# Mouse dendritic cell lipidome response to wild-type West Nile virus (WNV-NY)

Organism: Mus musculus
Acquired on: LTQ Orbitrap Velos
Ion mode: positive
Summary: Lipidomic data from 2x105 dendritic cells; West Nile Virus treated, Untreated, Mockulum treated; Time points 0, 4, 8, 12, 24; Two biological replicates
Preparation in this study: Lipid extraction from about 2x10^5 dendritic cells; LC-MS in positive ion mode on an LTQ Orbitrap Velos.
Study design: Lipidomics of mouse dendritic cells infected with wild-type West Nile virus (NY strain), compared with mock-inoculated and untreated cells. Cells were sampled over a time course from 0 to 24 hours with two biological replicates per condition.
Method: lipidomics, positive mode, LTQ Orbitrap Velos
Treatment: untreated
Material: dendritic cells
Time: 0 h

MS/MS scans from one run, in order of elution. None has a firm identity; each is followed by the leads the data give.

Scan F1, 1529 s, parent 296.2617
data = {296.2579: 34.71, 279.2344: (51.44, "C18H31O2+ (NH3 lost)"), 278.2507: (100.00, "C18H32NO+ (H2O lost)"), 261.2243: (35.45, "C18H29O+ (H2O + NH3 lost)"), 243.2124: (24.77, "C18H27+ (2 H2O + NH3 lost)"), 233.2288: (43.04, "C17H29+ (CH5NO2 lost)"), 219.2132: (20.76, "C16H27+ (C2H7NO2 lost)"), 149.0973: (16.46, "C10H13O+"), 135.1180: (39.88, "C10H15+"), 123.1181: (19.61, "C9H15+"), 121.1023: (46.23, "C9H13+"), 111.1180: (18.65, "C8H15+"), 110.0613: (21.73, "C6H8NO+"), 109.1022: (38.64, "C8H13+"), 107.0866: (22.90, "C8H11+"), 97.1023: (33.46, "C7H13+"), 95.0865: (45.29, "C7H11+"), 93.0709: (23.23, "C7H9+")}
Best ion formula, uncertain: C18H34NO2+.

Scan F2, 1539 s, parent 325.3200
data = {307.2651: 27.95, 283.2228: 16.55, 223.1241: 14.80, 191.2185: 16.41, 165.1646: (16.41, "C12H21+"), 163.1505: (25.39, "C12H19+"), 151.1509: (16.83, "C11H19+"), 149.1331: (44.22, "C11H17+"), 147.0002: 14.99, 137.1338: (43.32, "C10H17+"), 135.1181: (42.36, "C10H15+"), 133.1022: (20.10, "C10H13+"), 123.1183: (65.52, "C9H15+"), 121.1026: (47.28, "C9H13+"), 111.1179: (29.03, "C8H15+"), 109.1023: (100.00, "C8H13+"), 97.1024: (58.67, "C7H13+"), 95.0865: (77.15, "C7H11+")}
Best ion formula, uncertain: C20H41N2O+. This scan alone may not settle the call.

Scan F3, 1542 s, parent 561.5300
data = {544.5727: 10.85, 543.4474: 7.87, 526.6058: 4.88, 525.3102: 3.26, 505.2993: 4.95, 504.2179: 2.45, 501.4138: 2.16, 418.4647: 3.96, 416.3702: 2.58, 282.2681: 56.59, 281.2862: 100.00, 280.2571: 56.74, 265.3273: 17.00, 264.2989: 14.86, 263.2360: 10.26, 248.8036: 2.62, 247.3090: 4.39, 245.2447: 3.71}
Best ion formula, uncertain: C36H67N2O2+. The selected precursor is its M+2 isotope peak.

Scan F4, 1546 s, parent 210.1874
data = {210.1875: (100.00, "C13H24NO+ precursor"), 193.1607: (53.56, "C13H21O+ (NH3 lost)"), 175.1500: (57.32, "C13H19+ (H2O + NH3 lost)"), 151.1498: (12.93, "C11H19+ (C2H5NO lost)"), 149.1341: (6.87, "C11H17+ (C2H7NO lost)"), 147.1184: (5.44, "C11H15+ (C2H9NO lost)"), 135.1184: (4.22, "C10H15+ (C3H9NO lost)"), 133.1027: (7.99, "C10H13+ (C3H11NO lost)"), 128.1084: (7.89, "C7H14NO+ (C6H10 lost)"), 119.0868: 6.62, 114.0926: (10.30, "C6H12NO+ (C7H12 lost)"), 111.0817: (5.21, "C7H11O+ (C6H13N lost)"), 109.1024: (18.09, "C8H13+"), 107.0867: (3.01, "C8H11+"), 100.0768: (4.60, "C5H10NO+"), 97.0658: (3.20, "C6H9O+"), 95.0866: (23.27, "C7H11+"), 93.0709: (3.03, "C7H9+")}
A weak lead: FA 13:2 amide, C13H23NO, [M+H]+.

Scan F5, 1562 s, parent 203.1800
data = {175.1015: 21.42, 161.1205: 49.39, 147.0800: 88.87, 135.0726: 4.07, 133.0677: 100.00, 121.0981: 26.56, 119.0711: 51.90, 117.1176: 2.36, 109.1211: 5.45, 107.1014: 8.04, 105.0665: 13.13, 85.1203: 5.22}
Best ion formula, uncertain: C15H23+. This scan alone may not settle the call. Much of the strong signal is not assigned to this ion.

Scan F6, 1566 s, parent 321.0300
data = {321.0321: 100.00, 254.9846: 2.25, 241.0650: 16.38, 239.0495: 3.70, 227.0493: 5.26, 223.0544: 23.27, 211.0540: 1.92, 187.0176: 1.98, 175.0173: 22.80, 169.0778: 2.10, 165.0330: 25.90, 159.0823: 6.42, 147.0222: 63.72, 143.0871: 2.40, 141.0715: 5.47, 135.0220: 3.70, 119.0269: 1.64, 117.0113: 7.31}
Reads as metal adduct ion.

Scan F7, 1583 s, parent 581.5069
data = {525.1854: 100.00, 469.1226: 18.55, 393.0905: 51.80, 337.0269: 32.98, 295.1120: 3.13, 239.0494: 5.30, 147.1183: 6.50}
Best ion formula, uncertain: C36H66N2NaO2+. Another ion of the same compound would help confirm this. Much of the strong signal is not assigned to this ion.

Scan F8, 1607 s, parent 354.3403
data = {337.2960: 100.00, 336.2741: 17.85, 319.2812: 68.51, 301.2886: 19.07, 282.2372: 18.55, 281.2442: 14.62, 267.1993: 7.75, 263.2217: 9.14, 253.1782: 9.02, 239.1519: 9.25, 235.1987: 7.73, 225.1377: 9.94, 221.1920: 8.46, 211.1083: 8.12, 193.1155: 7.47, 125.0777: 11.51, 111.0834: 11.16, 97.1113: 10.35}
Best ion formula, uncertain: C22H44NO2+. This scan alone may not settle the call. Much of the strong signal is not assigned to this ion.

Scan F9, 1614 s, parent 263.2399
data = {263.2397: (100.00, "C18H31O+ precursor"), 245.2291: (17.03, "C18H29+ (H2O lost)"), 189.1657: (1.54, "C14H21+ (C4H10O lost)"), 175.1498: (2.34, "C13H19+ (C5H12O lost)"), 165.1655: (2.79, "C12H21+ (C6H10O lost)"), 163.1498: (2.92, "C12H19+"), 161.1342: (2.99, "C12H17+"), 151.1497: (2.66, "C11H19+"), 149.1340: (2.96, "C11H17+"), 147.1184: (2.53, "C11H15+"), 137.1339: (4.38, "C10H17+"), 135.1182: (2.72, "C10H15+"), 133.1026: (2.74, "C10H13+"), 123.1182: (7.07, "C9H15+"), 121.1025: (3.18, "C9H13+"), 109.1024: (11.13, "C8H13+"), 107.0867: (1.78, "C8H11+"), 95.0866: (10.61, "C7H11+")}
C18H31O+; most likely C18H32O2 as [M+H-H2O]+. No structure assigned. Class: Fatty Acyls.

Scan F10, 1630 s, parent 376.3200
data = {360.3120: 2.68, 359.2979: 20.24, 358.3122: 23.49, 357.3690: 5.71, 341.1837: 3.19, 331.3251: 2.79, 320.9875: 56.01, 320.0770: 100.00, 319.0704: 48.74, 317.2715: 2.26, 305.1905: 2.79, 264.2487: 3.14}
Composition C22H43NNaO2+; not identified further. Another ion of the same compound would help confirm this.

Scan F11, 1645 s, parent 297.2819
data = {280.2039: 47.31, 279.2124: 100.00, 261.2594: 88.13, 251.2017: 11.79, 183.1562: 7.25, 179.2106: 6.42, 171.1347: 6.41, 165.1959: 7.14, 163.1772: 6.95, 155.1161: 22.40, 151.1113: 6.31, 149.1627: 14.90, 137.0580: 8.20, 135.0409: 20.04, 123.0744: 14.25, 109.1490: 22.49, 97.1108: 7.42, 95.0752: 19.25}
Composition C19H37O2+; not identified further. This scan alone may not settle the call. Much of the strong signal is not assigned to this ion.

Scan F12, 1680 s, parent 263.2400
data = {263.2398: (100.00, "C18H31O+ precursor"), 245.2291: (17.36, "C18H29+ (H2O lost)"), 189.1655: (1.54, "C14H21+ (C4H10O lost)"), 175.1499: (2.68, "C13H19+ (C5H12O lost)"), 165.1656: (3.11, "C12H21+ (C6H10O lost)"), 163.1499: (2.97, "C12H19+"), 161.1343: (2.70, "C12H17+"), 151.1498: (2.94, "C11H19+"), 149.1341: (3.43, "C11H17+"), 147.1184: (2.26, "C11H15+"), 137.1339: (3.93, "C10H17+"), 135.1183: (2.74, "C10H15+"), 133.1027: (2.66, "C10H13+"), 123.1182: (7.56, "C9H15+"), 121.1025: (3.34, "C9H13+"), 109.1024: (11.00, "C8H13+"), 107.0868: (1.74, "C8H11+"), 95.0866: (11.10, "C7H11+")}
C18H31O+; most likely C18H32O2 as [M+H-H2O]+. No structure assigned. Class: Fatty Acyls.

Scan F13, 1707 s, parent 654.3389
data = {637.3134: (40.23, "C33H51O8P2+ (NH3 lost)"), 608.9492: 3.23, 586.6680: 3.32, 581.2496: (100.00, "C29H43O8P2+ (C4H11N lost)"), 525.1832: (16.94, "C25H35O8P2+"), 469.1064: 8.78, 393.0869: (6.49, "C15H23O8P2+"), 361.1634: 3.20, 302.0966: 3.83, 300.1900: 3.05, 165.8727: 3.53, 148.9354: 3.63, 126.8683: 3.56, 125.0414: 3.74, 93.0675: 3.66}
Best ion formula, uncertain: C33H54NO8P2+.
Candidates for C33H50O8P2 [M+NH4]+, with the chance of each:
CC(C)(C)c1ccc(OP2(=O)OCC3(CO2)COP(=O)(Oc2ccc(C(C)(C)C)cc2C(C)(C)C)OC3)c(C(C)(C)C)c1 0.17
none of these 0.83

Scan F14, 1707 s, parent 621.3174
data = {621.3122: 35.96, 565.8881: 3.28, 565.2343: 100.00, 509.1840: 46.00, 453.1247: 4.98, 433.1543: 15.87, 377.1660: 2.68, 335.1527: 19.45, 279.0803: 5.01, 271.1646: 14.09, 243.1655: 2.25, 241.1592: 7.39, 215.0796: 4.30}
Composition C33H51O7P2+; not identified further. This scan alone may not settle the call.

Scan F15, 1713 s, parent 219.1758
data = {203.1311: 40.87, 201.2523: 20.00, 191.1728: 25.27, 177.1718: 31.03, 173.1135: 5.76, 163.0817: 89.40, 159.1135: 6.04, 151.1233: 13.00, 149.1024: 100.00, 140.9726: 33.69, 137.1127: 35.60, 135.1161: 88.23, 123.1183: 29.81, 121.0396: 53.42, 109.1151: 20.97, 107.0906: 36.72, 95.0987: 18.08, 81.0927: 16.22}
Best ion formula, uncertain: C15H23O+. This scan alone may not settle the call. Much of the strong signal is not assigned to this ion.
